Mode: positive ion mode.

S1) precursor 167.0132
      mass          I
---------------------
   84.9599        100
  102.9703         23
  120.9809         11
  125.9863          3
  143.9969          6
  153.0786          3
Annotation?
Reads as inorganic or metal-containing ion. (p = 0.80). Eluted at 3.2 min.

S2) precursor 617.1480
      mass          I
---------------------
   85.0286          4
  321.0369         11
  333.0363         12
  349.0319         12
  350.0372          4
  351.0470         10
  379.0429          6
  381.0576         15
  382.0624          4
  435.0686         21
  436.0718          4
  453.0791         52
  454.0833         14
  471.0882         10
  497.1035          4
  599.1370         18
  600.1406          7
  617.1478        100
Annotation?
Likely 2''-O-rhamnosylisoorietin, CC1OC(OC2C(c3c(O)cc4oc(-c5ccc(O)c(O)c5)cc(=O)c4c3O)OC(CO)C(O)C2O)C(O)C(O)C1O or a close isomer (C27H30O15, [M+Na]+). (p = 0.85). Eluted at 2.8 min.
Ranked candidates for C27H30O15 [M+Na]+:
2''-O-rhamnosylisoorietin, CC1OC(OC2C(c3c(O)cc4oc(-c5ccc(O)c(O)c5)cc(=O)c4c3O)OC(CO)C(O)C2O)C(O)C(O)C1O 0.33
Orientin 2''-O-rhamnoside, CC1OC(OC2C(c3c(O)cc(O)c4c(=O)cc(-c5ccc(O)c(O)c5)oc34)OC(CO)C(O)C2O)C(O)C(O)C1O 0.04
something else 0.63
Annotated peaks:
85.0286: C4H5O2+
321.0369: C16H10NaO6+
333.0363: C17H10NaO6+
349.0319: C17H10NaO7+
351.0470: C17H12NaO7+
379.0429: C18H12NaO8+
381.0576: C18H14NaO8+
435.0686: C21H16NaO9+
453.0791: C21H18NaO10+
471.0882: C21H20NaO11+
497.1035: C23H22NaO11+
599.1370: C27H28NaO14+
617.1478: precursor

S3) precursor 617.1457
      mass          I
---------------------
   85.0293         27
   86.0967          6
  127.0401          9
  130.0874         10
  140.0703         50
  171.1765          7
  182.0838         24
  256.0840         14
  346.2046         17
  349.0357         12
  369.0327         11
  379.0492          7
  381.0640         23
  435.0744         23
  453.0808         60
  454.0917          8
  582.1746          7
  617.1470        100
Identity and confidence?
Likely 2''-O-rhamnosylisoorietin, CC1OC(OC2C(c3c(O)cc4oc(-c5ccc(O)c(O)c5)cc(=O)c4c3O)OC(CO)C(O)C2O)C(O)C(O)C1O or a close isomer (C27H30O15, [M+Na]+). A better scan would help confirm this. (p = 0.79). Eluted at 3.0 min.
Ranked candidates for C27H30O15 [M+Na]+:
2''-O-rhamnosylisoorietin, CC1OC(OC2C(c3c(O)cc4oc(-c5ccc(O)c(O)c5)cc(=O)c4c3O)OC(CO)C(O)C2O)C(O)C(O)C1O 0.29
Orientin 2''-O-rhamnoside, CC1OC(OC2C(c3c(O)cc(O)c4c(=O)cc(-c5ccc(O)c(O)c5)oc34)OC(CO)C(O)C2O)C(O)C(O)C1O 0.03
something else 0.68
Annotated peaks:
85.0293: C4H5O2+
349.0357: C10H14NaO12+
453.0808: C21H18NaO10+
617.1470: precursor

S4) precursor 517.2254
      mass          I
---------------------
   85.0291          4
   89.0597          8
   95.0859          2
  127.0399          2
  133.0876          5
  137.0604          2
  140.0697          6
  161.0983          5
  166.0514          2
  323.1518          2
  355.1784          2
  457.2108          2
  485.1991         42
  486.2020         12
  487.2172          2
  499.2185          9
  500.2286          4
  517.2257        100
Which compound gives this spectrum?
Likely formula C22H38O12 ([M+Na]+, ion C22H38NaO12+). A better scan would help confirm this. (p = 0.79). Eluted at 2.9 min.
Annotated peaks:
85.0291: C4H5O2+
89.0597: C4H9O2+
95.0859: C7H11+
127.0399: C6H7O3+
137.0604: C8H9O2+
485.1991: C21H34NaO11+
487.2172: C21H36NaO11+
499.2185: C22H36NaO11+
517.2257: precursor

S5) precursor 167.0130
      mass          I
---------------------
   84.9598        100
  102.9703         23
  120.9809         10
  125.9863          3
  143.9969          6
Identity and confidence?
Reads as inorganic or metal-containing ion. (p = 0.80). Eluted at 3.4 min.

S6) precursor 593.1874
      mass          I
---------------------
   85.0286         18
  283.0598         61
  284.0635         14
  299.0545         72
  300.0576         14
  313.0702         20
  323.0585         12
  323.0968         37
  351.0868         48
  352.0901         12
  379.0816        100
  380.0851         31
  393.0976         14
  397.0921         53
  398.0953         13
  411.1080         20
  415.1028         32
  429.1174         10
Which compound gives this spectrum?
Likely formula C28H32O14 ([M+H]+, ion C28H33O14+). (p = 0.99). Eluted at 3.2 min.
Annotated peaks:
85.0286: C4H5O2+
283.0598: C16H11O5+
299.0545: C16H11O6+
313.0702: C17H13O6+
323.0968: C12H19O10+
351.0868: C20H15O6+
397.0921: C21H17O8+
411.1080: C22H19O8+
415.1028: C21H19O9+
429.1174: C22H21O9+

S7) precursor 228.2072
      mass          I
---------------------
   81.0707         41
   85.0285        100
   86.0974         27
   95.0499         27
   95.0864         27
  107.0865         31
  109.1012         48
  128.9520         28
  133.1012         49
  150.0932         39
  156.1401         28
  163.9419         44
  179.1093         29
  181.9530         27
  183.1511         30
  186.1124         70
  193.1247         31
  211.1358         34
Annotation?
Ion formula probably C12H26N3O+. A better scan would help confirm this. Eluted at 3.0 min.

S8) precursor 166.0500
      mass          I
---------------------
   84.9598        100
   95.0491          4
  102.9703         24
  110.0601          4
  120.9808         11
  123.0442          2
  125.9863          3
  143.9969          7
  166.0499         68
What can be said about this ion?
Probably not a sample metabolite as such: calcium adduct ion, CaC2H12N3O3+. (p = 0.59). Eluted at 3.0 min.

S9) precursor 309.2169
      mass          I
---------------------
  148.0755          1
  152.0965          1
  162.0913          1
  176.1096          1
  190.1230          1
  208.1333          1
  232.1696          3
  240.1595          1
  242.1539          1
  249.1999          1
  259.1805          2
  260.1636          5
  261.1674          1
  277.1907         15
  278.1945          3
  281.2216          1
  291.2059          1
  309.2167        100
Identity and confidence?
Ion formula probably C17H29N2O3+. A better scan would help confirm this. (p = 0.71). Eluted at 3.1 min.
Annotated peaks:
148.0755: C9H10NO+
162.0913: C10H12NO+
190.1230: C12H16NO+
208.1333: C12H18NO2+
232.1696: C15H22NO+
240.1595: C13H22NO3+
242.1539: C16H20NO+
259.1805: C16H23N2O+
260.1636: C16H22NO2+
277.1907: C16H25N2O2+
281.2216: C16H29N2O2+
291.2059: C17H27N2O2+
309.2167: precursor

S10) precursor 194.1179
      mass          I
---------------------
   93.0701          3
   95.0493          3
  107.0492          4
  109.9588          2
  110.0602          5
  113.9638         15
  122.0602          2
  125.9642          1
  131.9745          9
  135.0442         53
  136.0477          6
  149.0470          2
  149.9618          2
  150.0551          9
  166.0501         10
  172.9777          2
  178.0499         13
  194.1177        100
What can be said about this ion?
Likely formula C11H15NO2 ([M+H]+, ion C11H16NO2+). (p = 0.73). Eluted at 3.3 min.
Annotated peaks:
93.0701: C7H9+
95.0493: C6H7O+
107.0492: C7H7O+
110.0602: C6H8NO+
135.0442: C8H7O2+
150.0551: C8H8NO2+
194.1177: precursor

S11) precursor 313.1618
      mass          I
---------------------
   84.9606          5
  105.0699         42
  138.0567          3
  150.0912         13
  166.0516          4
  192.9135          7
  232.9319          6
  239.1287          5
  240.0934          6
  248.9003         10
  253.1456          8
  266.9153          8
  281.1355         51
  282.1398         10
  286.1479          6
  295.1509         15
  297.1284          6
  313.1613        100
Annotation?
Likely formula C14H26O6 ([M+Na]+, ion C14H26NaO6+). A better scan would help confirm this. (p = 0.75). Eluted at 3.4 min.
Annotated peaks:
105.0699: C8H9+
239.1287: C13H19O4+
281.1355: C13H22NaO5+
295.1509: C14H24NaO5+
313.1613: precursor

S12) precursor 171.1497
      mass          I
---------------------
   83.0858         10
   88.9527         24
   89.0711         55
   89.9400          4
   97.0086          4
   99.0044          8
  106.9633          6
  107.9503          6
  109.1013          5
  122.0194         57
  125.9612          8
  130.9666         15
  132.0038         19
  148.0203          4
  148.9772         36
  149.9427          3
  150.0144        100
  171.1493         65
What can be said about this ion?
Ion formula probably C9H19N2O+. This spectrum alone may not be enough to confirm it. Much of the strong signal is not assigned to this ion. Eluted at 3.1 min.

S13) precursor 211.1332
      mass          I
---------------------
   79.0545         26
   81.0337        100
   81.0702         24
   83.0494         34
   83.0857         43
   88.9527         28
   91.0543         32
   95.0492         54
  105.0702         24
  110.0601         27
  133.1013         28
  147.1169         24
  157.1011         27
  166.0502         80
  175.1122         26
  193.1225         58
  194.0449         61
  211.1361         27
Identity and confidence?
[M+H]+ of C12H18O3; best candidate, uncertain: 2-furan-octanoic acid, O=C(O)CCCCCCCc1ccco1. (p = 0.52). Eluted at 3.1 min.
Ranked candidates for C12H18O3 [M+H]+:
2-furan-octanoic acid, O=C(O)CCCCCCCc1ccco1 0.52
something else 0.48
Annotated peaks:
79.0545: C6H7+
81.0337: C5H5O+
81.0702: C6H9+
83.0494: C5H7O+
83.0857: C6H11+
91.0543: C7H7+
95.0492: C6H7O+
105.0702: C8H9+
133.1013: C10H13+
147.1169: C11H15+
157.1011: C12H13+
175.1122: C12H15O+
193.1225: C12H17O2+

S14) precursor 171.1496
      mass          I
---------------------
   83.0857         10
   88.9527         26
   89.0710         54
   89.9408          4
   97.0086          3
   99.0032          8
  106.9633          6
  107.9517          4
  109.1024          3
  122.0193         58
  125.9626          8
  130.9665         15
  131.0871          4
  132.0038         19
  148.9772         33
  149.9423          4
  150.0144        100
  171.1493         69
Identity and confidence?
Ion formula probably C9H19N2O+. This spectrum alone may not be enough to confirm it. Much of the strong signal is not assigned to this ion. Eluted at 3.3 min.

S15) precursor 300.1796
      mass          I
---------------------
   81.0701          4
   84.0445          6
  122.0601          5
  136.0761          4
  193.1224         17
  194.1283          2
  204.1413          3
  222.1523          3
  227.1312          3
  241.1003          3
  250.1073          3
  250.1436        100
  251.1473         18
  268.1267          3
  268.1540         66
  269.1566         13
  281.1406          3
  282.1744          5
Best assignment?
Ion formula probably C15H26NO5+. (p = 0.51). Eluted at 3.0 min.
Annotated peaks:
84.0445: C4H6NO+
122.0601: C7H8NO+
193.1224: C12H17O2+
250.1436: C14H20NO3+
268.1540: C14H22NO4+

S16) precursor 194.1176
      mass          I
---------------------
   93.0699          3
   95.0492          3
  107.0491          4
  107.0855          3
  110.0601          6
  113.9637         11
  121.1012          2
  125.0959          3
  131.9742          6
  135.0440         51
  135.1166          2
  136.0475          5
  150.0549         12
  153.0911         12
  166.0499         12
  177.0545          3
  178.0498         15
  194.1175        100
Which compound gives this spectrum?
Likely formula C11H15NO2 ([M+H]+, ion C11H16NO2+). (p = 0.71). Eluted at 2.8 min.
Annotated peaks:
93.0699: C7H9+
95.0492: C6H7O+
107.0491: C7H7O+
107.0855: C8H11+
110.0601: C6H8NO+
121.1012: C9H13+
125.0959: C8H13O+
135.0440: C8H7O2+
135.1166: C10H15+
150.0549: C8H8NO2+
153.0911: C9H13O2+
194.1175: precursor

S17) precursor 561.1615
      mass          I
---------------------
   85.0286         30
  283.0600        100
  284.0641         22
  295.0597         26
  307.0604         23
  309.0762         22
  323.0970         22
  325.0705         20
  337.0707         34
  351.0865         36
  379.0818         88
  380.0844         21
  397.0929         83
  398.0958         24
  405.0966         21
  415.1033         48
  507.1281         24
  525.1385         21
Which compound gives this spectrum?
Likely cassiaoccidentalin A, CC1OC(c2c(O)cc3oc(-c4ccc(O)cc4)cc(=O)c3c2O)C(OC2OC(C)C(O)C(O)C2O)C(=O)C1O or a close isomer (C27H28O13, [M+H]+). (p = 0.72). Eluted at 3.2 min.
Annotated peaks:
85.0286: C4H5O2+
283.0600: C16H11O5+
295.0597: C17H11O5+
307.0604: C18H11O5+
309.0762: C18H13O5+
323.0970: C12H19O10+
325.0705: C18H13O6+
337.0707: C19H13O6+
351.0865: C20H15O6+
379.0818: C21H15O7+
397.0929: C21H17O8+
415.1033: C21H19O9+
507.1281: C27H23O10+
525.1385: C27H25O11+

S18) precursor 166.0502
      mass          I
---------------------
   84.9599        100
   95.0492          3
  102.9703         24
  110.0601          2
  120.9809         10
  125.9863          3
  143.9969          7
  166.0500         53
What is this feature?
Probably not a sample metabolite as such: calcium adduct ion, CaC2H12N3O3+. (p = 0.59). Eluted at 3.2 min.

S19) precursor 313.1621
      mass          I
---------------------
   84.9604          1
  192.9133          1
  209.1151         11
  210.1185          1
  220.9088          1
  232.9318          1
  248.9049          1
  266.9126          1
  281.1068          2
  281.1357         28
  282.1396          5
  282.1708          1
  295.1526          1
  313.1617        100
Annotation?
Likely formula C14H26O6 ([M+Na]+, ion C14H26NaO6+). (p = 0.83). Eluted at 3.2 min.
Annotated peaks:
209.1151: C10H18NaO3+
281.1357: C13H22NaO5+
313.1617: precursor

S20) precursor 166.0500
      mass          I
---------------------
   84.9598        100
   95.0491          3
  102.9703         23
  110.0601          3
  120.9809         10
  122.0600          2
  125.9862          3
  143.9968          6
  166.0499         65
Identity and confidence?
Probably not a sample metabolite as such: calcium adduct ion, CaC2H12N3O3+. (p = 0.59). Eluted at 2.9 min.

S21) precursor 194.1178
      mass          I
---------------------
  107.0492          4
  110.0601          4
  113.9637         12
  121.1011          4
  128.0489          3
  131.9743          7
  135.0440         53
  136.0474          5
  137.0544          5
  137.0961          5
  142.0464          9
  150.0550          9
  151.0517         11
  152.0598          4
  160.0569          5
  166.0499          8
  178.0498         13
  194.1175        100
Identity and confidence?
Likely formula C11H15NO2 ([M+H]+, ion C11H16NO2+). (p = 0.70). Eluted at 3.4 min.
Annotated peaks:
107.0492: C7H7O+
110.0601: C6H8NO+
121.1011: C9H13+
128.0489: C9H6N+
135.0440: C8H7O2+
137.0961: C9H13O+
150.0550: C8H8NO2+
194.1175: precursor

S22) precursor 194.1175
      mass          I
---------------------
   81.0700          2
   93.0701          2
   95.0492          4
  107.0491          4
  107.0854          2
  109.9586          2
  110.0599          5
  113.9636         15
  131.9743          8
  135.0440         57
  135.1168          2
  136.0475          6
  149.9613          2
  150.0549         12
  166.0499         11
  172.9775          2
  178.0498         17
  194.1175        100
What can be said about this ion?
Likely formula C11H15NO2 ([M+H]+, ion C11H16NO2+). (p = 0.72). Eluted at 3.0 min.
Annotated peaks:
81.0700: C6H9+
93.0701: C7H9+
95.0492: C6H7O+
107.0491: C7H7O+
110.0599: C6H8NO+
135.0440: C8H7O2+
150.0549: C8H8NO2+
194.1175: precursor

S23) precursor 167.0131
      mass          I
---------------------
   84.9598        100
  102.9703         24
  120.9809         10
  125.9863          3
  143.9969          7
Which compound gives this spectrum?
Reads as inorganic or metal-containing ion. (p = 0.80). Eluted at 3.3 min.

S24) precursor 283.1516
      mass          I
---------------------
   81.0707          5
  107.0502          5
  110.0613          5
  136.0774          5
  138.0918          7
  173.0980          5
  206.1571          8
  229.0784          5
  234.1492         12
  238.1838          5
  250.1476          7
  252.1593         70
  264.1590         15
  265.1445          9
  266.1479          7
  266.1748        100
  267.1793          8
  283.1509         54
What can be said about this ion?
Ion formula probably C13H24NaO5+. A better scan would help confirm this. Much of the strong signal is not assigned to this ion. Eluted at 3.2 min.

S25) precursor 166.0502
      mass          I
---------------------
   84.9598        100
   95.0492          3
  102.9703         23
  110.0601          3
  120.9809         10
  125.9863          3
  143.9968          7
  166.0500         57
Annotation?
Probably not a sample metabolite as such: calcium adduct ion, CaC2H12N3O3+. (p = 0.59). Eluted at 3.1 min.

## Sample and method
Sample origin: Zea mays with Bacillus subtilis
Mass spectrometer: Q-Exactive
Preparation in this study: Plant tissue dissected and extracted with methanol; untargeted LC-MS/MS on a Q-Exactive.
Material: corn plant tissue
Extract: methanol
Treatment: Bacillus subtilis inoculation
Title: Corn-Bacillus Interaction V
Tags: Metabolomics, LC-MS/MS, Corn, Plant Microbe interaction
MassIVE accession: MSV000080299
